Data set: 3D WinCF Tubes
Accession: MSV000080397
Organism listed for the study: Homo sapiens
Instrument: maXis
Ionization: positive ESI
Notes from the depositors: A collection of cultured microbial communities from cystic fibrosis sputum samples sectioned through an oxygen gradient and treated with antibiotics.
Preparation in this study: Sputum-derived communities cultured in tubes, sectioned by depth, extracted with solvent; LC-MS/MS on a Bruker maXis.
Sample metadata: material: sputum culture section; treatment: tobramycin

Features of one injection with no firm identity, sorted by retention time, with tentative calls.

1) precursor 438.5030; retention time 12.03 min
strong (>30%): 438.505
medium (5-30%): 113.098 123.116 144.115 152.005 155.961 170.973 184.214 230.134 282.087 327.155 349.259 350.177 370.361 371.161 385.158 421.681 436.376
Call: Ion formula probably C30H64N+. This scan alone may not settle the call.

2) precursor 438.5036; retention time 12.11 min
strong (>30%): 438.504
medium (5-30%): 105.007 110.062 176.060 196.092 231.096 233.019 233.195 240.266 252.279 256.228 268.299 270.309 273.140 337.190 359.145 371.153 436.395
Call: Ion formula probably C30H64N+.

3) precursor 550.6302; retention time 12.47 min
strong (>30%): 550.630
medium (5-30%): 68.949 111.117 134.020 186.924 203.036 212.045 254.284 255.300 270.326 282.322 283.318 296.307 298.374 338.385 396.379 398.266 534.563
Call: Ion formula probably C38H80N+. This scan alone may not settle the call.

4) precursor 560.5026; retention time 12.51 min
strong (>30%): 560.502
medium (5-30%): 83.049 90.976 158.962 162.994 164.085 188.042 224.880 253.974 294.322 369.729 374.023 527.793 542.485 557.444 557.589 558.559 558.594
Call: Ion formula C34H67NNaO3+; adduct and structure open. This ion alone may not settle the call.

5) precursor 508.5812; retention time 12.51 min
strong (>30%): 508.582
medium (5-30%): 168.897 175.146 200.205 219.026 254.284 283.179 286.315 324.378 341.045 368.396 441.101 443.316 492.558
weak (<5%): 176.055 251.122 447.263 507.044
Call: Ion formula probably C35H74N+.

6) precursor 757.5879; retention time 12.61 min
strong (>30%): 184.075 757.589 [precursor]
medium (5-30%): 86.097 [C5H12N+] 98.981 118.902 146.978 185.080 195.011 216.922 327.219 407.835 476.338 560.500 [C36H66NO3+ (C6H16NO4P lost)] 561.497 575.488 613.477 754.587 755.571
Call: Ion formula probably C42H82N2O7P+.

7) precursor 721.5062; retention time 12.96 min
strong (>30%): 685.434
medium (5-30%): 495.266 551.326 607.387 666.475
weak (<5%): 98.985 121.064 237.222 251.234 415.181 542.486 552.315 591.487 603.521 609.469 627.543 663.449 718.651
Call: Ion formula probably C44H70N2O4P+. This ion alone may not settle the call. Some main peaks are unassigned, so the spectrum may be mixed.
